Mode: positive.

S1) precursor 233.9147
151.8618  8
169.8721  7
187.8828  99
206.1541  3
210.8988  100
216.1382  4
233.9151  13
Likely inorganic or metal-containing ion. RT = 7.4 min

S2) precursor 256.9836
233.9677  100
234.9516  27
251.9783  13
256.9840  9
Likely inorganic or metal-containing ion. RT = 7.3 min

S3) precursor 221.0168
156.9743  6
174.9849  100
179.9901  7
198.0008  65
Likely inorganic or metal-containing ion. RT = 7.3 min

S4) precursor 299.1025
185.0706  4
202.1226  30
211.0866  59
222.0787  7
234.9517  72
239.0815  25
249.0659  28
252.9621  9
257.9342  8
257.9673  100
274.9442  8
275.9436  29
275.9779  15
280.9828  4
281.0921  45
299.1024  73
Ion formula probably C16H15N2O4+. RT = 7.4 min

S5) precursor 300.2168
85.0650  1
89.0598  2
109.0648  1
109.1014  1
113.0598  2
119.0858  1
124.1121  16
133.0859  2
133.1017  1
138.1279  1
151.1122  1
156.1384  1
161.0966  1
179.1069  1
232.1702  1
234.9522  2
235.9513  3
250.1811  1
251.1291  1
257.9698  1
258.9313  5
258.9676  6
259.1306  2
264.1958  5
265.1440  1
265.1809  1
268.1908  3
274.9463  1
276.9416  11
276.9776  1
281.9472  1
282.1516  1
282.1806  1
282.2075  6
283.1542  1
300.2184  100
Ion C16H30NO4+, likely [M+H]+ of C16H29NO4; structure open. RT = 7.4 min

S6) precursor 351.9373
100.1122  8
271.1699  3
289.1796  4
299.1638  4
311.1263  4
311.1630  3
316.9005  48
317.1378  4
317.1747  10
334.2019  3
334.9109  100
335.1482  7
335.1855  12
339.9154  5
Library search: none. Ranked ion formulas (unconfirmed): C14H8BrClNO3+, score 0.11. Mass differences fit NH3 to 334.9109, H2O + NH3 to 316.9005. Low-mass fragments fit 100.1122 C6H14N+. RT = 7.3 min

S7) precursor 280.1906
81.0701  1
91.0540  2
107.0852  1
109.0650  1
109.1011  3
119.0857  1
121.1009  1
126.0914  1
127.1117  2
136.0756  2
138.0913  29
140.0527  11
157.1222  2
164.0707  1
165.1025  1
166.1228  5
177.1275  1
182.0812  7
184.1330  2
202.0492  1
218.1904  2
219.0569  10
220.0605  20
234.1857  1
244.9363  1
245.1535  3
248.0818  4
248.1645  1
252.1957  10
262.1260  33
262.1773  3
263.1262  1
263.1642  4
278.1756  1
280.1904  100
Composition C16H26NO3+; not identified further. RT = 7.4 min

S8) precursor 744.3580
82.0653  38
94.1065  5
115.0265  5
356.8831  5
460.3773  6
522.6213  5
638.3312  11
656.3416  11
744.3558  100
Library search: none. Ranked ion formulas (unconfirmed): C39H54NO13+, score 0.34. Low-mass fragments fit 82.0653 C5H8N+. RT = 7.2 min

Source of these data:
Source given for the study: environmental samples
Instrument: Q Exactive
Study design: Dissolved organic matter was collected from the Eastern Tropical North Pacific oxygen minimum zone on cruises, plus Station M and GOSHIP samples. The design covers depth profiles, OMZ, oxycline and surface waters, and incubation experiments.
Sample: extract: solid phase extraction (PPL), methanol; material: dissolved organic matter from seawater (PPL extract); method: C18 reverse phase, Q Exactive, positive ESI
Title: Lab ETNP 2017 and 2018
Keywords: DOM, marine metabolomes
Repository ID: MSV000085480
